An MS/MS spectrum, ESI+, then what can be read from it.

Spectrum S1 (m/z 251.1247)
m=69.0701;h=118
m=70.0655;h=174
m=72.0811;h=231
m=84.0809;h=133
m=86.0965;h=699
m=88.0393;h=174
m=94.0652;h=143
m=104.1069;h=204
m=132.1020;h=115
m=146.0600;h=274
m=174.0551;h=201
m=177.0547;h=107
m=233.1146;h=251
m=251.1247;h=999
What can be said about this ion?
Precursor loses H2O to 233.1146. Low-mass fragments fit 104.1069 C5H14NO+, 88.0393 C3H6NO2+, 86.0965 C5H12N+, 84.0809 C5H10N+, 72.0811 C4H10N+, 70.0655 C4H8N+, 69.0701 C5H9+. Often a marker: 104.1069 (choline), 86.0965 (leucine or isoleucine immonium), 84.0809 (lysine or pipecolate immonium); isomers are possible. Observed at 2.1 min.

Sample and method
Source: Mus musculus
MS platform: Q Exactive
Preparation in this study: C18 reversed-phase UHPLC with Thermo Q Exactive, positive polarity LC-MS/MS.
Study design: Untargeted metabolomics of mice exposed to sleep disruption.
Treatment: sleep disruption (group not specified)
Strain: C57BL/6N
Method: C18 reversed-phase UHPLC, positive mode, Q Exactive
Title: ONR MouseStudy
Keywords: Sleep disruption
